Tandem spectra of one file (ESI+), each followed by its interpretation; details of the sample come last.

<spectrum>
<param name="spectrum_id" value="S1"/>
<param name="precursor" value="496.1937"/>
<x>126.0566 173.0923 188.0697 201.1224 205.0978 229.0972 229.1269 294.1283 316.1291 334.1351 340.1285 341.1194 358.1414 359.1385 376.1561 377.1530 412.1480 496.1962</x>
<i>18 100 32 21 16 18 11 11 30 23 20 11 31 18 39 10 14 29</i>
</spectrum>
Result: Neutral losses: C6H12O6 to 316.1291. Low-mass fragments fit 173.0923 C7H13N2O3+. No formula scored well. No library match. Eluted at 168 s.

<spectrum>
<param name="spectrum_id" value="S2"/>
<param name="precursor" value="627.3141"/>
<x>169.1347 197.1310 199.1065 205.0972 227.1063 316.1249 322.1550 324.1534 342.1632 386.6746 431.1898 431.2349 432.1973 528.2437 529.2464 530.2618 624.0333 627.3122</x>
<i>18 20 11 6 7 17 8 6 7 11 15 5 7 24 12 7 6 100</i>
<ann>"" "" "C7H13N5O2+•" "C11H13N2O2+" "C15H15O2+" "C11H18N5O6+" "C19H20N3O2+" "" "C10H24N5O8+" "" "C16H27N6O8+" "C30H29N3+•" "" "" "" "C26H36N5O7+ (C5H7NO lost)" "" "C31H43N6O8+ precursor"</ann>
</spectrum>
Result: C31H43N6O8+; most likely C31H42N6O8 as [M+H]+. No structure assigned. Likely class: Polypeptides. This scan alone may not settle the call. Eluted at 169 s.
Structure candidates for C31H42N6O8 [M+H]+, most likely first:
- CC(C)C(N)C(=O)N1CCCC1C(=O)N1CCCC1C(=O)NC(CCC(=O)O)C(=O)NC(Cc1c[nH]c2ccccc12)C(=O)O (in silico) (19%)
- not listed (81%)

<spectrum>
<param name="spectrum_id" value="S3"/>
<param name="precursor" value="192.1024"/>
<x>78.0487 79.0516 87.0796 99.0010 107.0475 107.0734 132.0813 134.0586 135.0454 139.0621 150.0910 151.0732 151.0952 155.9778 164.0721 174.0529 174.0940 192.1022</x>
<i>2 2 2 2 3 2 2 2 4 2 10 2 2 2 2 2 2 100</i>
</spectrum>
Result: Ion formula probably C11H14NO2+. Eluted at 169 s.

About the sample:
Sample origin: Homo sapiens
Mass spectrometer: maXis 4G
Preparation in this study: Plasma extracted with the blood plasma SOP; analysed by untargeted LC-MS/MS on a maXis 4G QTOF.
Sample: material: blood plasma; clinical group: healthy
Data set: Nobel twin study blood plasma
Repository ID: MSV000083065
